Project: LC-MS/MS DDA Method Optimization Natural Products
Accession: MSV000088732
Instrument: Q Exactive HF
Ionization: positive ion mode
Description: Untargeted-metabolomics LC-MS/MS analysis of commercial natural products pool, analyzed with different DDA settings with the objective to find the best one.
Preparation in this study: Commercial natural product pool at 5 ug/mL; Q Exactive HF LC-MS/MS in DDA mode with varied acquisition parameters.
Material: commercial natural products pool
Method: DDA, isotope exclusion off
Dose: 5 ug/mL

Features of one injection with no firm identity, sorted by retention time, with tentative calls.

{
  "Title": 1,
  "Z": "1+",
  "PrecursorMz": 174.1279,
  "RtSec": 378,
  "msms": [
  {"mz": 174.128, "intensity": 100, "ann": "C12H16N+ precursor"},
  {"mz": 132.081, "intensity": 22, "ann": "C9H10N+ (loss of C3H6)"},
  {"mz": 159.104, "intensity": 8, "ann": "C11H13N+•"},
  {"mz": 118.065, "intensity": 7, "ann": "C8H8N+ (loss of C4H8)"},
  {"mz": 146.079, "intensity": 6},
  {"mz": 145.089, "intensity": 6, "ann": "C10H11N+•"},
  {"mz": 158.097, "intensity": 3, "ann": "C11H12N+ (loss of CH4)"},
  {"mz": 148.977, "intensity": 3},
  {"mz": 144.081, "intensity": 3, "ann": "C10H10N+ (loss of C2H6)"},
  {"mz": 145.076, "intensity": 2}
]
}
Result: [M+H]+ of C12H15N, probably 2,2,4-Trimethyl-1,2-dihydroquinoline, CC1=CC(C)(C)Nc2ccccc21. Likely class: Quinolines and derivatives.
Chance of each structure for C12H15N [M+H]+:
  2,2,4-Trimethyl-1,2-dihydroquinoline, CC1=CC(C)(C)Nc2ccccc21, p=88%
  something else, p=12%

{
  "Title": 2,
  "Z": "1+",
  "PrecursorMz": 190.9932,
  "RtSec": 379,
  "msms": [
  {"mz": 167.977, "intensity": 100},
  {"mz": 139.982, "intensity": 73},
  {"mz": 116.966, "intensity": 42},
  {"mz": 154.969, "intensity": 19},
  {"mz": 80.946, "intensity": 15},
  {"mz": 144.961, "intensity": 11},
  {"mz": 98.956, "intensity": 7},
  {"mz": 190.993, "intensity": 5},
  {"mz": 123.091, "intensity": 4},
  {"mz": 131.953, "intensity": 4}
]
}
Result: Reads as inorganic or metal-containing ion.

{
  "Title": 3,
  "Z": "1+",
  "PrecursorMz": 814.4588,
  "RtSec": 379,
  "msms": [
  {"mz": 109.065, "intensity": 100, "ann": "C7H9O+"},
  {"mz": 174.113, "intensity": 36, "ann": "C8H16NO3+"},
  {"mz": 83.050, "intensity": 26, "ann": "C5H7O+"},
  {"mz": 110.068, "intensity": 21},
  {"mz": 88.076, "intensity": 9, "ann": "C4H10NO+"},
  {"mz": 71.050, "intensity": 9, "ann": "C4H7O+"},
  {"mz": 175.116, "intensity": 9},
  {"mz": 215.128, "intensity": 7, "ann": "C11H19O4+"},
  {"mz": 116.071, "intensity": 6, "ann": "C5H10NO2+"},
  {"mz": 303.321, "intensity": 6}
]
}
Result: Ion C41H68NO15+, likely [M+H]+ of C41H67NO15; structure open.
Chance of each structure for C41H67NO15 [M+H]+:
  Leucomycin V, 3-acetate 4B-butanoate, CCCC(=O)OC1C(C)OC(OC2C(C)OC(OC3C(CC=O)CC(C)C(O)C=CC=CCC(C)OC(=O)CC(OC(C)=O)C3OC)C(O)C2N(C)C)CC1(C)O, p=19%
  midecamycin, CCC(=O)OC1CC(=O)OC(C)CC=CC=CC(O)C(C)CC(CC=O)C(OC2OC(C)C(OC3CC(C)(O)C(OC(=O)CC)C(C)O3)C(N(C)C)C2O)C1OC, p=13%
  CCCC(=O)OC1C(C)OC(OC2C(C)OC(OC3C(CC=O)CC(C)C(OC(C)=O)C=CC=CCC(C)OC(=O)CC(O)C3OC)C(O)C2N(C)C)CC1(C)O, p=7%
  COC1C(OC(C)=O)CC(=O)OC(C)CC=CC=CC(O)C(C)CC(CC=O)C1OC1OC(C)C(OC2CC(C)(O)C(OC(=O)C(C)C)C(C)O2)C(N(C)C)C1O (in silico), p=7%
  CCCC(=O)OC1(C)CC(OC2C(C)OC(OC3C(CC=O)CC(C)C(O)C=CC=CCC(C)OC(=O)CC(OC(C)=O)C3OC)C(O)C2N(C)C)OC(C)C1O, p=6%
  something else, p=48%

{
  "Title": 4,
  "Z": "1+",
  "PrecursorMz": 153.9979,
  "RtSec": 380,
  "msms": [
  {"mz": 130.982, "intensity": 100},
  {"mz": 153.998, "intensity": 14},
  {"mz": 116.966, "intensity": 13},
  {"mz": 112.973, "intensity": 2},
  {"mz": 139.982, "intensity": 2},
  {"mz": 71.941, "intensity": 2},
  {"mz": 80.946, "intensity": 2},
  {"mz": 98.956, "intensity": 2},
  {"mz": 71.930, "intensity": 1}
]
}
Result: Reads as inorganic or metal-containing ion.

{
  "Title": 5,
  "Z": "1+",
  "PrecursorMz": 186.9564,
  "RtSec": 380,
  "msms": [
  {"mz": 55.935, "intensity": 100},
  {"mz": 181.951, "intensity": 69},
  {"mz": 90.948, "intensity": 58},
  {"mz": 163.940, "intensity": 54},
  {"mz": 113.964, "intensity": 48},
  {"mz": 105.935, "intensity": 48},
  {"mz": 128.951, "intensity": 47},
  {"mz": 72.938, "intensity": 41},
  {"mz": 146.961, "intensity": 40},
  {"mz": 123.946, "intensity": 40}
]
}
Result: Reads as inorganic or metal-containing ion.

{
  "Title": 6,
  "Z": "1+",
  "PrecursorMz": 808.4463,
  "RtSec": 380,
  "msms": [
  {"mz": 808.446, "intensity": 100, "ann": "C40H67NNaO14+ precursor"},
  {"mz": 580.309, "intensity": 29, "ann": "C28H47NNaO10+"},
  {"mz": 562.301, "intensity": 15},
  {"mz": 389.195, "intensity": 10, "ann": "C22H29O6+"},
  {"mz": 407.202, "intensity": 8, "ann": "C29H27O2+"},
  {"mz": 763.389, "intensity": 7, "ann": "C38H60NaO14+ (loss of C2H7N)"},
  {"mz": 109.065, "intensity": 6, "ann": "C7H9O+"},
  {"mz": 535.253, "intensity": 6},
  {"mz": 303.337, "intensity": 4},
  {"mz": 83.050, "intensity": 4, "ann": "C5H7O+"}
]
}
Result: [M+Na]+ of C40H67NO14, probably Turimycin H-5, COC1C(O)CC(=O)OC(C)CC=CC=CC(O)C(C)CC(CC=O)C1OC1OC(C)C(OC2CC(C)(O)C(OC(=O)CC(C)C)C(C)O2)C(N(C)C)C1O.
Chance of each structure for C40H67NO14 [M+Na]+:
  Turimycin H-5, COC1C(O)CC(=O)OC(C)CC=CC=CC(O)C(C)CC(CC=O)C1OC1OC(C)C(OC2CC(C)(O)C(OC(=O)CC(C)C)C(C)O2)C(N(C)C)C1O, p=74%
  CCCCC(=O)OC1C(C)OC(OC2C(C)OC(OC3C(CC=O)CC(C)C(O)C=CC=CCC(C)OC(=O)CC(O)C3OC)C(O)C2N(C)C)CC1(C)O, p=6%
  something else, p=20%

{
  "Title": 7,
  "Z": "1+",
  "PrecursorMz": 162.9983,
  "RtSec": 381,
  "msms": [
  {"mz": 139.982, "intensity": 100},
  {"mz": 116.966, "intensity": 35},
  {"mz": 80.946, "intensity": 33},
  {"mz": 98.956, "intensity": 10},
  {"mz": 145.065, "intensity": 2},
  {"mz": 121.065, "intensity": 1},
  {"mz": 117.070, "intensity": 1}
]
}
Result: Reads as inorganic or metal-containing ion.

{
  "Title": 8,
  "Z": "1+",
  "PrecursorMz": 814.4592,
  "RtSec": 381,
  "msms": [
  {"mz": 109.065, "intensity": 100, "ann": "C7H9O+"},
  {"mz": 174.113, "intensity": 36, "ann": "C8H16NO3+"},
  {"mz": 83.050, "intensity": 27, "ann": "C5H7O+"},
  {"mz": 88.076, "intensity": 9, "ann": "C4H10NO+"},
  {"mz": 215.128, "intensity": 7, "ann": "C11H19O4+"},
  {"mz": 156.102, "intensity": 7, "ann": "C8H14NO2+"},
  {"mz": 303.338, "intensity": 6},
  {"mz": 98.097, "intensity": 6, "ann": "C6H12N+"},
  {"mz": 116.071, "intensity": 6, "ann": "C5H10NO2+"},
  {"mz": 71.050, "intensity": 5, "ann": "C4H7O+"}
]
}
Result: Ion C41H68NO15+, likely [M+H]+ of C41H67NO15; structure open. Likely class: Carboxylic acids and derivatives.
Chance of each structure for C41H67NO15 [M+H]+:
  Leucomycin V, 3-acetate 4B-butanoate, CCCC(=O)OC1C(C)OC(OC2C(C)OC(OC3C(CC=O)CC(C)C(O)C=CC=CCC(C)OC(=O)CC(OC(C)=O)C3OC)C(O)C2N(C)C)CC1(C)O, p=19%
  midecamycin, CCC(=O)OC1CC(=O)OC(C)CC=CC=CC(O)C(C)CC(CC=O)C(OC2OC(C)C(OC3CC(C)(O)C(OC(=O)CC)C(C)O3)C(N(C)C)C2O)C1OC, p=13%
  CCCC(=O)OC1C(C)OC(OC2C(C)OC(OC3C(CC=O)CC(C)C(OC(C)=O)C=CC=CCC(C)OC(=O)CC(O)C3OC)C(O)C2N(C)C)CC1(C)O, p=7%
  COC1C(OC(C)=O)CC(=O)OC(C)CC=CC=CC(O)C(C)CC(CC=O)C1OC1OC(C)C(OC2CC(C)(O)C(OC(=O)C(C)C)C(C)O2)C(N(C)C)C1O (in silico), p=7%
  CCCC(=O)OC1(C)CC(OC2C(C)OC(OC3C(CC=O)CC(C)C(O)C=CC=CCC(C)OC(=O)CC(OC(C)=O)C3OC)C(O)C2N(C)C)OC(C)C1O, p=6%
  something else, p=48%

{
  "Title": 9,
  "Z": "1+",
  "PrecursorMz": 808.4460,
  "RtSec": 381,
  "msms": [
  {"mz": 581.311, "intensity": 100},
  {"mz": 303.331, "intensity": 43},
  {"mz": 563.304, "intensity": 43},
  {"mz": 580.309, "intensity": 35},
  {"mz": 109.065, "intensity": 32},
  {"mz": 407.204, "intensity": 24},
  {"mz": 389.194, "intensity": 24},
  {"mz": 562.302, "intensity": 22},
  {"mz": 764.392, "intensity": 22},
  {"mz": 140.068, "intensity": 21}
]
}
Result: Tentative composition C40H67NNaO14+. This scan alone may not settle the call.

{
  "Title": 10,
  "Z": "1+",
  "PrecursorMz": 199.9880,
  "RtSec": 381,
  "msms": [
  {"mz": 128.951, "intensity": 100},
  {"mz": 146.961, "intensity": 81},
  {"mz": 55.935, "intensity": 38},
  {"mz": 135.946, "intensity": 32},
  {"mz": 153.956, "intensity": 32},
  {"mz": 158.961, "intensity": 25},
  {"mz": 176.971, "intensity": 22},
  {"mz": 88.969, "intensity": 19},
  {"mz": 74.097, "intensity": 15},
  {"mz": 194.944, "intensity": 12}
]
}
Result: Reads as inorganic or metal-containing ion.

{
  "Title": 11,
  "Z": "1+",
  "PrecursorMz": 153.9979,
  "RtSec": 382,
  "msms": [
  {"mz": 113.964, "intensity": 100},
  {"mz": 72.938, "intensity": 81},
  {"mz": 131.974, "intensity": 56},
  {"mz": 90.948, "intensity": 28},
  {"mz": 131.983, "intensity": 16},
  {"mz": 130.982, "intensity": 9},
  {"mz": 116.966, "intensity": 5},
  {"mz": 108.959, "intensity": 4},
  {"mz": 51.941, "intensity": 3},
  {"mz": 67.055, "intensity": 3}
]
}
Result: Reads as inorganic or metal-containing ion.

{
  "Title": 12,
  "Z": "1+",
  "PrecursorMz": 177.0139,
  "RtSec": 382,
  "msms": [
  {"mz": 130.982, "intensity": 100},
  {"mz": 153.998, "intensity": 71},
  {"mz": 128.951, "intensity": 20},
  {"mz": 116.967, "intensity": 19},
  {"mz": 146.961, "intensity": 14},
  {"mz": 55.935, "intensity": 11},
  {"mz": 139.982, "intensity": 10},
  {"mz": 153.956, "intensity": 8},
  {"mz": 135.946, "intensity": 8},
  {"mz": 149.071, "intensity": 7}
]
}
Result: Reads as inorganic or metal-containing ion.

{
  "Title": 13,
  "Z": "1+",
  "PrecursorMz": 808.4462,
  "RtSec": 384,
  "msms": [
  {"mz": 582.309, "intensity": 100, "ann": "C24H49NNaO13+"},
  {"mz": 581.313, "intensity": 63},
  {"mz": 564.303, "intensity": 43, "ann": "C26H46NO12+"},
  {"mz": 244.168, "intensity": 35, "ann": "C14H23NNaO+"},
  {"mz": 440.731, "intensity": 32},
  {"mz": 131.018, "intensity": 30},
  {"mz": 60.055, "intensity": 29},
  {"mz": 595.360, "intensity": 29, "ann": "C34H52NaO7+"},
  {"mz": 83.049, "intensity": 28, "ann": "C5H7O+"},
  {"mz": 502.763, "intensity": 28}
]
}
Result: [M+Na]+ of C40H67NO14; best candidate, uncertain: Turimycin H-5, COC1C(O)CC(=O)OC(C)CC=CC=CC(O)C(C)CC(CC=O)C1OC1OC(C)C(OC2CC(C)(O)C(OC(=O)CC(C)C)C(C)O2)C(N(C)C)C1O. This scan alone may not settle the call.
Chance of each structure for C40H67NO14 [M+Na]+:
  Turimycin H-5, COC1C(O)CC(=O)OC(C)CC=CC=CC(O)C(C)CC(CC=O)C1OC1OC(C)C(OC2CC(C)(O)C(OC(=O)CC(C)C)C(C)O2)C(N(C)C)C1O, p=70%
  CCCCC(=O)OC1C(C)OC(OC2C(C)OC(OC3C(CC=O)CC(C)C(O)C=CC=CCC(C)OC(=O)CC(O)C3OC)C(O)C2N(C)C)CC1(C)O, p=5%
  something else, p=25%

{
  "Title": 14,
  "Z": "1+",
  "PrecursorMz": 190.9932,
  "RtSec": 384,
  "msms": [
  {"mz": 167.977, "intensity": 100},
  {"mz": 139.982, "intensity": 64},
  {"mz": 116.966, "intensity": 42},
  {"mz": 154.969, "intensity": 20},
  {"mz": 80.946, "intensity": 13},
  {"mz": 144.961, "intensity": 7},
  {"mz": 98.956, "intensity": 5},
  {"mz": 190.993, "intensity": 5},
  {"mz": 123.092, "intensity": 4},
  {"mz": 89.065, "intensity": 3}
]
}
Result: Reads as inorganic or metal-containing ion.

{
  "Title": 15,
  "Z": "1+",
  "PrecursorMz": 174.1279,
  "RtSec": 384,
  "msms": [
  {"mz": 174.128, "intensity": 100, "ann": "C12H16N+ precursor"},
  {"mz": 132.081, "intensity": 25, "ann": "C9H10N+ (loss of C3H6)"},
  {"mz": 118.065, "intensity": 7, "ann": "C8H8N+ (loss of C4H8)"},
  {"mz": 146.079, "intensity": 6},
  {"mz": 159.104, "intensity": 6, "ann": "C11H13N+•"},
  {"mz": 145.089, "intensity": 5, "ann": "C10H11N+•"},
  {"mz": 148.977, "intensity": 4},
  {"mz": 144.081, "intensity": 3, "ann": "C10H10N+ (loss of C2H6)"},
  {"mz": 158.097, "intensity": 3, "ann": "C11H12N+ (loss of CH4)"},
  {"mz": 169.034, "intensity": 2}
]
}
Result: [M+H]+ of C12H15N, probably 2,2,4-Trimethyl-1,2-dihydroquinoline, CC1=CC(C)(C)Nc2ccccc21.
Chance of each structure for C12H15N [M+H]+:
  2,2,4-Trimethyl-1,2-dihydroquinoline, CC1=CC(C)(C)Nc2ccccc21, p=89%
  something else, p=11%

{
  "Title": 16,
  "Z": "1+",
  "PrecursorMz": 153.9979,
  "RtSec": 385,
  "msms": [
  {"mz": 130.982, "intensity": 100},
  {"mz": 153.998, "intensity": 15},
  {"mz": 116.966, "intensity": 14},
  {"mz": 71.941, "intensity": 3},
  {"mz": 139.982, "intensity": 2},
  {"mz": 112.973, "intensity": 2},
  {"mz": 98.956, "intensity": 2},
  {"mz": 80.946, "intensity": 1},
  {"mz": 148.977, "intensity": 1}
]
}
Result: Reads as inorganic or metal-containing ion.

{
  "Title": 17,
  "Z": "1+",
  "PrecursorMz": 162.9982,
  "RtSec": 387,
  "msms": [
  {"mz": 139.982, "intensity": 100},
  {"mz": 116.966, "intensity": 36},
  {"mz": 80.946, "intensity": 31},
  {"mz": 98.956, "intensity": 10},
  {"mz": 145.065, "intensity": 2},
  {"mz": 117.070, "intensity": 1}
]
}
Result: Reads as inorganic or metal-containing ion.

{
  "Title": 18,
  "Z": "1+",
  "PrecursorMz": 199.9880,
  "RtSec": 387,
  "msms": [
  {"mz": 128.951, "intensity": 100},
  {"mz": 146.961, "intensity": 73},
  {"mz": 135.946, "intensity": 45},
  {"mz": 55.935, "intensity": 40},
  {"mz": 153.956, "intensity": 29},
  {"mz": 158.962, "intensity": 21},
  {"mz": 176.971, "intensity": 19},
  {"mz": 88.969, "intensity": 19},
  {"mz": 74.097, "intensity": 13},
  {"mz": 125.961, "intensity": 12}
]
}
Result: Reads as inorganic or metal-containing ion.

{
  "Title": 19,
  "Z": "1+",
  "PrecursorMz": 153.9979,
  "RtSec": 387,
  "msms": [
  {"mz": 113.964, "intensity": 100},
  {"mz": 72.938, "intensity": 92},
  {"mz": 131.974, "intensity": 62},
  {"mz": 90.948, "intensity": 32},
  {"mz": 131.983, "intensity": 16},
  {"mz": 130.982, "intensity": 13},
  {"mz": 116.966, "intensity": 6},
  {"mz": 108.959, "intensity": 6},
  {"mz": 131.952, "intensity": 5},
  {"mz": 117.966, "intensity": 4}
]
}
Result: Reads as inorganic or metal-containing ion.

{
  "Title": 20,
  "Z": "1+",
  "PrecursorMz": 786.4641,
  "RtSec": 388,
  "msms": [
  {"mz": 109.065, "intensity": 100, "ann": "C7H9O+"},
  {"mz": 174.112, "intensity": 31, "ann": "C8H16NO3+"},
  {"mz": 110.068, "intensity": 24},
  {"mz": 83.050, "intensity": 21, "ann": "C5H7O+"},
  {"mz": 216.874, "intensity": 12},
  {"mz": 175.116, "intensity": 11},
  {"mz": 88.076, "intensity": 8, "ann": "C4H10NO+"},
  {"mz": 229.143, "intensity": 7, "ann": "C12H21O4+ from *C1CC(C)(O)C(OC(=O)CC(C)C)C(C)O1"},
  {"mz": 85.065, "intensity": 6, "ann": "C5H9O+ from *C(=O)CC(C)C"},
  {"mz": 57.071, "intensity": 6, "ann": "C4H9+ from *CC(C)C"}
]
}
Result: [M+H]+ of C40H67NO14, probably Turimycin H-5, COC1C(O)CC(=O)OC(C)CC=CC=CC(O)C(C)CC(CC=O)C1OC1OC(C)C(OC2CC(C)(O)C(OC(=O)CC(C)C)C(C)O2)C(N(C)C)C1O.
Chance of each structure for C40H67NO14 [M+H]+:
  Turimycin H-5, COC1C(O)CC(=O)OC(C)CC=CC=CC(O)C(C)CC(CC=O)C1OC1OC(C)C(OC2CC(C)(O)C(OC(=O)CC(C)C)C(C)O2)C(N(C)C)C1O, p=73%
  something else, p=27%

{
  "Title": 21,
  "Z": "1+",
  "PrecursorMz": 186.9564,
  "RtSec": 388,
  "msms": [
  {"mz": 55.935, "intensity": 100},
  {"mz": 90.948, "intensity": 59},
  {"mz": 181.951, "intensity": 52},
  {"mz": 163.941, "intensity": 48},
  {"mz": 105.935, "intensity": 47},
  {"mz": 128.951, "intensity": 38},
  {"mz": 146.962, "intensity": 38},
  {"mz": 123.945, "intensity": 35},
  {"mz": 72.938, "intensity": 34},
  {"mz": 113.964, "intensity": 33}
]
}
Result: Reads as inorganic or metal-containing ion.

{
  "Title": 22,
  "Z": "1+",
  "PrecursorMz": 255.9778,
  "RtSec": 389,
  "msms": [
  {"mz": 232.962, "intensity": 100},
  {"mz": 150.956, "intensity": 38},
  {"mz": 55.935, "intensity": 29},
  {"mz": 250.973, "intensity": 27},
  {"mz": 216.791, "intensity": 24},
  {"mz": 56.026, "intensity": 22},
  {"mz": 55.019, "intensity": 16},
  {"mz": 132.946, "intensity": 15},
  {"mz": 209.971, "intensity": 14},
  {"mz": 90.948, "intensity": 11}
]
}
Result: Reads as inorganic or metal-containing ion.

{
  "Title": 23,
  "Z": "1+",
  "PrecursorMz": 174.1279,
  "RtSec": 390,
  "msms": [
  {"mz": 174.128, "intensity": 100, "ann": "C12H16N+ precursor"},
  {"mz": 132.081, "intensity": 22, "ann": "C9H10N+ (loss of C3H6)"},
  {"mz": 146.080, "intensity": 8},
  {"mz": 159.104, "intensity": 8, "ann": "C11H13N+•"},
  {"mz": 118.065, "intensity": 6, "ann": "C8H8N+ (loss of C4H8)"},
  {"mz": 148.977, "intensity": 3},
  {"mz": 145.088, "intensity": 3, "ann": "C10H11N+•"},
  {"mz": 144.081, "intensity": 3, "ann": "C10H10N+ (loss of C2H6)"},
  {"mz": 158.096, "intensity": 2, "ann": "C11H12N+ (loss of CH4)"},
  {"mz": 146.060, "intensity": 2}
]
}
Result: [M+H]+ of C12H15N, probably 2,2,4-Trimethyl-1,2-dihydroquinoline, CC1=CC(C)(C)Nc2ccccc21.
Chance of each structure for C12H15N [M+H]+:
  2,2,4-Trimethyl-1,2-dihydroquinoline, CC1=CC(C)(C)Nc2ccccc21, p=88%
  something else, p=12%

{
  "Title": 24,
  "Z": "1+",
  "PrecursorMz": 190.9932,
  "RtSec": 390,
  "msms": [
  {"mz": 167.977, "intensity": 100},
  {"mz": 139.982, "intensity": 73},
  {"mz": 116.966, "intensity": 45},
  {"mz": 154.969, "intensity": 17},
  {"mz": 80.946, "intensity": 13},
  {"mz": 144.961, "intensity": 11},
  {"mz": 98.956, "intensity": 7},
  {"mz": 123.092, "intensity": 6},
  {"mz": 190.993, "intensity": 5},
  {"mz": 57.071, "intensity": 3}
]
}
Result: Reads as inorganic or metal-containing ion.

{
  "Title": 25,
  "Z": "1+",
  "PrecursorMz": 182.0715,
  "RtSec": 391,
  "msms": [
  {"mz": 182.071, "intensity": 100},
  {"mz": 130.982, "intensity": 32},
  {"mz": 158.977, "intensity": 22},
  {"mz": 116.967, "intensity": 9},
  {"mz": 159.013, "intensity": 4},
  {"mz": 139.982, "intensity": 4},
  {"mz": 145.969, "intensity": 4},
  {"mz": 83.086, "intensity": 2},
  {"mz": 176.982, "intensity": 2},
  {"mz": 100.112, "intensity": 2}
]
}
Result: Reads as inorganic or metal-containing ion.

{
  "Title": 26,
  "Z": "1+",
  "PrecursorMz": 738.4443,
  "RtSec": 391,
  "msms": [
  {"mz": 100.076, "intensity": 100, "ann": "C5H10NO+"},
  {"mz": 261.160, "intensity": 34, "ann": "C15H21N2O2+"},
  {"mz": 289.155, "intensity": 26, "ann": "C16H21N2O3+"},
  {"mz": 262.163, "intensity": 20},
  {"mz": 290.158, "intensity": 17},
  {"mz": 403.242, "intensity": 16, "ann": "C31H31+"},
  {"mz": 101.079, "intensity": 13},
  {"mz": 402.239, "intensity": 12, "ann": "C22H32N3O4+"},
  {"mz": 190.144, "intensity": 10, "ann": "C9H20NO3+"},
  {"mz": 86.097, "intensity": 10, "ann": "C5H12N+"}
]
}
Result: [M+H]+ of C40H59N5O8; a weak lead is CC(C)CC(NC(=O)C(CCc1ccccc1)NC(=O)CN1CCOCC1)C(=O)NC(Cc1ccccc1)C(=O)NC(CC(C)C)C(=O)C(C)(O)CO or something close to it. Likely class: Carboxylic acids and derivatives.
Chance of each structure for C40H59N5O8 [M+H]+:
  CC(C)CC(NC(=O)C(CCc1ccccc1)NC(=O)CN1CCOCC1)C(=O)NC(Cc1ccccc1)C(=O)NC(CC(C)C)C(=O)C(C)(O)CO, p=54%
  something else, p=46%

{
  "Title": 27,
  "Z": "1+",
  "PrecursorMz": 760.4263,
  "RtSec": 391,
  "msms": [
  {"mz": 589.317, "intensity": 100},
  {"mz": 588.316, "intensity": 25, "ann": "C31H43N5NaO5+ (loss of C9H16O3)"},
  {"mz": 731.419, "intensity": 15},
  {"mz": 303.341, "intensity": 10},
  {"mz": 544.300, "intensity": 8, "ann": "C27H43N3NaO7+"},
  {"mz": 195.824, "intensity": 7},
  {"mz": 514.788, "intensity": 6},
  {"mz": 69.021, "intensity": 6}
]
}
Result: [M+Na]+ of C40H59N5O8; a weak lead is CC(C)CC(NC(=O)C(CCc1ccccc1)NC(=O)CN1CCOCC1)C(=O)NC(Cc1ccccc1)C(=O)NC(CC(C)C)C(=O)C(C)(O)CO or something close to it. This scan alone may not settle the call.
Chance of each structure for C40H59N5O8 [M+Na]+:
  CC(C)CC(NC(=O)C(CCc1ccccc1)NC(=O)CN1CCOCC1)C(=O)NC(Cc1ccccc1)C(=O)NC(CC(C)C)C(=O)C(C)(O)CO, p=65%
  something else, p=35%

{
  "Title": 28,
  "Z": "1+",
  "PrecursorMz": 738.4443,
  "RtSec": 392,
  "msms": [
  {"mz": 100.076, "intensity": 100, "ann": "C5H10NO+"},
  {"mz": 261.159, "intensity": 30, "ann": "C15H21N2O2+"},
  {"mz": 262.162, "intensity": 28},
  {"mz": 101.079, "intensity": 24},
  {"mz": 290.157, "intensity": 19},
  {"mz": 289.154, "intensity": 18, "ann": "C16H21N2O3+"},
  {"mz": 403.241, "intensity": 16},
  {"mz": 404.244, "intensity": 14},
  {"mz": 190.143, "intensity": 13},
  {"mz": 86.097, "intensity": 11, "ann": "C5H12N+"}
]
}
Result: [M+H]+ of C40H59N5O8; a weak lead is CC(C)CC(NC(=O)C(CCc1ccccc1)NC(=O)CN1CCOCC1)C(=O)NC(Cc1ccccc1)C(=O)NC(CC(C)C)C(=O)C(C)(O)CO or something close to it.
Chance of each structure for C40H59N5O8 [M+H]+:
  CC(C)CC(NC(=O)C(CCc1ccccc1)NC(=O)CN1CCOCC1)C(=O)NC(Cc1ccccc1)C(=O)NC(CC(C)C)C(=O)C(C)(O)CO, p=54%
  something else, p=46%

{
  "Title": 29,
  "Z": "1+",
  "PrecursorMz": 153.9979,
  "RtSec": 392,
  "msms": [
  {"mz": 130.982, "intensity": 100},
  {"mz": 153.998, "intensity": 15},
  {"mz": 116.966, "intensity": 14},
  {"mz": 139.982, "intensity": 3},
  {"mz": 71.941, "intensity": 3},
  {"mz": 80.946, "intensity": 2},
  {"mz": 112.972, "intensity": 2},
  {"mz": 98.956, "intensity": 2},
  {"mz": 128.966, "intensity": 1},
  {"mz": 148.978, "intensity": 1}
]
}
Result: Reads as inorganic or metal-containing ion.

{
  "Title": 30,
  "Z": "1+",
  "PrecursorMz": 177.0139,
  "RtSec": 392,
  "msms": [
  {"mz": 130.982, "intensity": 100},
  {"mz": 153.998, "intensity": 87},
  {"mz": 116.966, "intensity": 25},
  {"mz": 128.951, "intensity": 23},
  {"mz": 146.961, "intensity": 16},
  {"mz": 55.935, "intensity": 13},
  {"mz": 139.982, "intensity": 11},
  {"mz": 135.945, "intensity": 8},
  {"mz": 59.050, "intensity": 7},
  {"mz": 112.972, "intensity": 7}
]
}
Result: Reads as inorganic or metal-containing ion.
